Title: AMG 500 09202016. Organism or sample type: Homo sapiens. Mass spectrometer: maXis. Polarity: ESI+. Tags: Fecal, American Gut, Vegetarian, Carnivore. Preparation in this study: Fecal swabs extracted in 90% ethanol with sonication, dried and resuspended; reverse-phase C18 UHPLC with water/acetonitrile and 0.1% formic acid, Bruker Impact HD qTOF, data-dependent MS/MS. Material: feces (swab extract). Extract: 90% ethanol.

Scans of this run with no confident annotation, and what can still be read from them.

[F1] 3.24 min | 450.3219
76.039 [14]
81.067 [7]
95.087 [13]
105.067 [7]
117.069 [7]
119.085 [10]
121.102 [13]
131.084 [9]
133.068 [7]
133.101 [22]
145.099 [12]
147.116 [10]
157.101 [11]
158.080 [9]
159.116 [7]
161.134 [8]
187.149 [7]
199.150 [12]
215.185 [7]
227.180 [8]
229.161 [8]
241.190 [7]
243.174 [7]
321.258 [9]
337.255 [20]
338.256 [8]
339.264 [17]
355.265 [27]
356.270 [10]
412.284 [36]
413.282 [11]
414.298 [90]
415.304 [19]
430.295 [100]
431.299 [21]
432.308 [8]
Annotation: Composition C26H44NO5+; not identified further.

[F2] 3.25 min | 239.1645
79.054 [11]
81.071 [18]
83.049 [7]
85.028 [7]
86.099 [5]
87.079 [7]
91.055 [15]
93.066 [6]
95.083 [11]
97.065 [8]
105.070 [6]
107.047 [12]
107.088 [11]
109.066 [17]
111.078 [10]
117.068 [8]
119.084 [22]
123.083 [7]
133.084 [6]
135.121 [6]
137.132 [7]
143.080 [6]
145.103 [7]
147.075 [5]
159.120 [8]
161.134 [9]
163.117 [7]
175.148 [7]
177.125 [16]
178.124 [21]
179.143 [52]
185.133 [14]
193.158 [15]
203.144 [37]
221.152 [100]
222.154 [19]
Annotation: Composition C14H23O3+; not identified further.

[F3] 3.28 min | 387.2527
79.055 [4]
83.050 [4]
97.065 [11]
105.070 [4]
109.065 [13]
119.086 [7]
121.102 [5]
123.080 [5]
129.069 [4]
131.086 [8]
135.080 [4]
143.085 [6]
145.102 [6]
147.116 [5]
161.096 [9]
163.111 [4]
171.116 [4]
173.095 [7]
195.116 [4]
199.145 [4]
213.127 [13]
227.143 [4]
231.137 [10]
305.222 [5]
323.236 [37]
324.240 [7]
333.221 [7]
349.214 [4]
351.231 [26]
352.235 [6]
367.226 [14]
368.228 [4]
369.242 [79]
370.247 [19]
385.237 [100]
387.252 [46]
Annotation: Composition C24H35O4+; not identified further. Confidence 0.99.
Fragment ions: 387.252 = C24H35O4+ (precursor); 369.242 = C24H33O3+ (H2O lost); 351.231 = C24H31O2+ (2 H2O lost); 333.221 = C24H29O+ (3 H2O lost); 323.236 = C23H31O+ (CH2O2 + H2O lost); 231.137 = C15H19O2+ (C9H16O2 lost); 227.143 = C16H19O+ (C8H16O3 lost); 213.127 = C15H17O+ (C9H18O3 lost); 173.095 = C12H13O+; 171.116 = C13H15+; 163.111 = C11H15O+; 161.096 = C11H13O+; 147.116 = C11H15+; 145.102 = C11H13+; 143.085 = C11H11+; 131.086 = C10H11+; 123.080 = C8H11O+; 119.086 = C9H11+; 109.065 = C7H9O+; 105.070 = C8H9+; 97.065 = C6H9O+

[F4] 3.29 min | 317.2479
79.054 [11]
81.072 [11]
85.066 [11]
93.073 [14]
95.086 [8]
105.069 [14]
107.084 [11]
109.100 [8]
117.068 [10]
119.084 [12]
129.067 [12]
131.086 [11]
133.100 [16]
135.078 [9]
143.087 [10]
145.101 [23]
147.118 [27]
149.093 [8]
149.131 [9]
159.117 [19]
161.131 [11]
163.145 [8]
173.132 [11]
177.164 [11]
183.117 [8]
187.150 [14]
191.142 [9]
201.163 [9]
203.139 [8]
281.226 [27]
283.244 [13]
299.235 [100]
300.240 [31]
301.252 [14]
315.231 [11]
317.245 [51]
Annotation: Composition C21H33O2+; not identified further.

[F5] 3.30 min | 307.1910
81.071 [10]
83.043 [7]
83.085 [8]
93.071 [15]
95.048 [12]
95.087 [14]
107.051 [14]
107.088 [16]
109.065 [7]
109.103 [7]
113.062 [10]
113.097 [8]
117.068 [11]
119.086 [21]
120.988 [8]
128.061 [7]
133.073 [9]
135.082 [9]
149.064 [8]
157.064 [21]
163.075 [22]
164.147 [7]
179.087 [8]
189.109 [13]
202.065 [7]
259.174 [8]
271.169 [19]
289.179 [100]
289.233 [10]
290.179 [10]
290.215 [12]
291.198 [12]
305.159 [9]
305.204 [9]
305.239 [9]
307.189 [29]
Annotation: Tentative composition C18H27O4+. This scan alone may not settle the call. Confidence 0.73.
Fragment ions: 307.189 = C18H27O4+ (precursor); 289.179 = C18H25O3+ (H2O lost); 271.169 = C18H23O2+ (2 H2O lost); 163.075 = C10H11O2+ (C8H16O2 lost); 157.064 = C11H9O+ (C7H18O3 lost); 119.086 = C9H11+ (C9H16O4 lost); 109.065 = C7H9O+ (C11H18O3 lost); 95.048 = C6H7O+; 93.071 = C7H9+; 83.085 = C6H11+

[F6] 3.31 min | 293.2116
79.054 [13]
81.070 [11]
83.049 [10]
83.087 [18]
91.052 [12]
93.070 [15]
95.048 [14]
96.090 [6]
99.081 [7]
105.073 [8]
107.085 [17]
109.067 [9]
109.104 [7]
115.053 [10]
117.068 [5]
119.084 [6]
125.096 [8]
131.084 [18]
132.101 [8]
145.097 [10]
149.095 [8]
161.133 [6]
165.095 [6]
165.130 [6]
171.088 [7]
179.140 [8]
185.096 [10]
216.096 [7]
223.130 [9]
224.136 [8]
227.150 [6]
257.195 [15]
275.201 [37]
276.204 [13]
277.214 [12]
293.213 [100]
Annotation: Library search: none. No formula scored well. Precursor loses H2O to 275.201. Small ions: 161.133 C12H17+, 149.095 C10H13O+, 125.096 C8H13O+, 107.085 C8H11+, 99.081 C6H11O+, 93.070 C7H9+, 83.049 C5H7O+, 81.070 C6H9+, 79.054 C6H7+.

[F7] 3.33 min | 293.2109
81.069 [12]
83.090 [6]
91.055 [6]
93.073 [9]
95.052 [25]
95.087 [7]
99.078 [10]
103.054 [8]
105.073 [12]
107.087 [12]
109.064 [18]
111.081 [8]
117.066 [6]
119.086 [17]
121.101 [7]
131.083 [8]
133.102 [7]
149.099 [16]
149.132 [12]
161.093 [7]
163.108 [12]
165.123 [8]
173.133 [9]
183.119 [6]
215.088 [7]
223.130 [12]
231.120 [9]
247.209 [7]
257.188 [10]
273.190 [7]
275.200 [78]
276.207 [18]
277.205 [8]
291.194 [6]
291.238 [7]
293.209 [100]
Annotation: Composition C18H29O3+; not identified further.

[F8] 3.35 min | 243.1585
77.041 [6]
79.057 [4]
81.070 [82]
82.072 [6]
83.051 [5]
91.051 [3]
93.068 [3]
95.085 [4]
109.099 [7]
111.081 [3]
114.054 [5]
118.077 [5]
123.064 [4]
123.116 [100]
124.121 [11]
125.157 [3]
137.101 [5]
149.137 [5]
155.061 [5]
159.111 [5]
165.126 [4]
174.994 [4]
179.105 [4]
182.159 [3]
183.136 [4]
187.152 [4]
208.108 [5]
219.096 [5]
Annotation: Ion C13H23O4+, likely [M+H]+ of C13H22O4; structure open. This scan alone may not settle the call. Confidence 0.88.
Fragment ions: 179.105 = C11H15O2+ (C2H8O2 lost); 165.126 = C11H17O+ (C2H6O3 lost); 123.116 = C9H15+ (C4H8O4 lost); 95.085 = C7H11+ (C6H12O4 lost); 81.070 = C6H9+ (C7H14O4 lost)

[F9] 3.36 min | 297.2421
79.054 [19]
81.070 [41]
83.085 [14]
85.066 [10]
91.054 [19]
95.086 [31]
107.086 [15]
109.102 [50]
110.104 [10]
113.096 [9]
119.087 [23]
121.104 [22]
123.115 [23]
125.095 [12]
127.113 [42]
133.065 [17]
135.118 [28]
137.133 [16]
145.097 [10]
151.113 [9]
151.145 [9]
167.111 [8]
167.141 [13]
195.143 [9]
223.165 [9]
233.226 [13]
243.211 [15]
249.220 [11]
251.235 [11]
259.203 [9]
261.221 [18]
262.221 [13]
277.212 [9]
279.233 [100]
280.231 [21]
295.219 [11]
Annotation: Composition C18H33O3+; not identified further.

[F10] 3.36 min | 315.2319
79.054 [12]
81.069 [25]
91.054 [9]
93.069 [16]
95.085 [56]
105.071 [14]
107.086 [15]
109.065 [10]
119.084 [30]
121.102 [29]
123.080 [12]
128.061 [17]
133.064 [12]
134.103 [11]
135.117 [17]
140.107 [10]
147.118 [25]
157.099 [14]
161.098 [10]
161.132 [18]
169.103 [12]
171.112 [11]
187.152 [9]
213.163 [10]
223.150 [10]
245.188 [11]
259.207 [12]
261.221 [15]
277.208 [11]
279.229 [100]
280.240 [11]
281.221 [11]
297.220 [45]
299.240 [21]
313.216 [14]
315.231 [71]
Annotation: Tentative composition C21H31O2+.

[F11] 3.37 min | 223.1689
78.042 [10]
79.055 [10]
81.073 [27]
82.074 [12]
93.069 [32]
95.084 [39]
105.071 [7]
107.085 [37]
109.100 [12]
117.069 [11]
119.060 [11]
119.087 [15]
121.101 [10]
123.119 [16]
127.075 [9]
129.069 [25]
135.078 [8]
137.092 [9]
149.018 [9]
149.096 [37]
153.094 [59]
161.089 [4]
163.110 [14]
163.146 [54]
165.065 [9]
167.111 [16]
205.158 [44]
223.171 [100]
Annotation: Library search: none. No formula scored well. Precursor loses H2O to 205.158. Small ions: 149.096 C10H13O+, 127.075 C7H11O2+, 121.101 C9H13+, 93.069 C7H9+.

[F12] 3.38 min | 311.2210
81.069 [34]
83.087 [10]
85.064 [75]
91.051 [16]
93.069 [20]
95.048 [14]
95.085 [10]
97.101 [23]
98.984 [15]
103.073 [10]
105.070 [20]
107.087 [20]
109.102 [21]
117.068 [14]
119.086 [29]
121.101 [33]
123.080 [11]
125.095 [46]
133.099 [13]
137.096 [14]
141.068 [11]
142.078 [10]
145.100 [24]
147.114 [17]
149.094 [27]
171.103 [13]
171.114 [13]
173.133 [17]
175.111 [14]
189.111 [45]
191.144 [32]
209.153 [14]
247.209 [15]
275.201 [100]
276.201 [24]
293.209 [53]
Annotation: Composition C18H31O4+; not identified further.

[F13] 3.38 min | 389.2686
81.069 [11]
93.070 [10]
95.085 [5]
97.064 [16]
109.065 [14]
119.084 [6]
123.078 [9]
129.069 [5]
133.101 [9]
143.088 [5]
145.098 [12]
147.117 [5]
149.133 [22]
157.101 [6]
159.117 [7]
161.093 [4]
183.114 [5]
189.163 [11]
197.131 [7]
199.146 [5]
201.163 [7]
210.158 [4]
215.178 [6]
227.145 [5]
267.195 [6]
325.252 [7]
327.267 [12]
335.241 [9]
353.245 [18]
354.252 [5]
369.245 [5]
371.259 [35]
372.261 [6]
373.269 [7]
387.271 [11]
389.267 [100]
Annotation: Ion C24H37O4+, likely [M+H]+ of C24H36O4; structure open.

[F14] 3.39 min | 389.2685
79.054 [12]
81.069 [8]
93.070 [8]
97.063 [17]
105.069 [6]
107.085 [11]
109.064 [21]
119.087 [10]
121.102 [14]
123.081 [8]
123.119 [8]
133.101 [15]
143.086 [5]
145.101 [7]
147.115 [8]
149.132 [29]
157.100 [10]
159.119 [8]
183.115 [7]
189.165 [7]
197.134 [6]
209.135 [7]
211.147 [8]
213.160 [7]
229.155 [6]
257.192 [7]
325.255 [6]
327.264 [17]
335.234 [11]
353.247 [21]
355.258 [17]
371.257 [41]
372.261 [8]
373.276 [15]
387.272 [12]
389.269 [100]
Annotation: Composition C24H37O4+; not identified further.

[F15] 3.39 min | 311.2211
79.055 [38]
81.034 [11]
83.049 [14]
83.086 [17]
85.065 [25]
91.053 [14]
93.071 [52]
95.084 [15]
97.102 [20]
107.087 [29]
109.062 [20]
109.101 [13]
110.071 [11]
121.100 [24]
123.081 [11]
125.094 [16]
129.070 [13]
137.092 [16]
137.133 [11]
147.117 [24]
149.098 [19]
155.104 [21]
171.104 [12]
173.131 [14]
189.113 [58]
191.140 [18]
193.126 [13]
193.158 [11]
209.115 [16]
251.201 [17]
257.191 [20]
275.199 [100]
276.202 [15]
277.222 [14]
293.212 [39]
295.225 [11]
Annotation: Ion C18H31O4+, likely [M+H]+ of C18H30O4; structure open. Confidence 0.79.
Fragment ions: 275.199 = C18H27O2+ (2 H2O lost); 257.191 = C18H25O+ (3 H2O lost); 251.201 = C16H27O2+ (C2H4O2 lost); 193.158 = C13H21O+ (C5H10O3 lost); 147.117 = C11H15+ (C7H16O4 lost); 137.133 = C10H17+ (C8H14O4 lost); 129.070 = C10H9+ (C8H22O4 lost); 123.081 = C8H11O+ (C10H20O3 lost); 121.100 = C9H13+ (C9H18O4 lost); 109.101 = C8H13+; 97.102 = C7H13+; 93.071 = C7H9+; 91.053 = C7H7+; 85.065 = C5H9O+; 83.049 = C5H7O+; 79.055 = C6H7+

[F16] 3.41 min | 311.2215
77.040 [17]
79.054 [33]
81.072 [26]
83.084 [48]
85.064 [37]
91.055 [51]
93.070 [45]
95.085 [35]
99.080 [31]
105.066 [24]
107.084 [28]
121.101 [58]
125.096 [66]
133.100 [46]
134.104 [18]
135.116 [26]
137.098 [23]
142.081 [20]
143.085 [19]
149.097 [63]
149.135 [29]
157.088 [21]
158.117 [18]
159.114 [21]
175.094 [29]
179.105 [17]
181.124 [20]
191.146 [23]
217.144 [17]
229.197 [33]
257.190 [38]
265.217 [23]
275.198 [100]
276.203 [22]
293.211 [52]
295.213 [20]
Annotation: Composition C18H31O4+; not identified further.
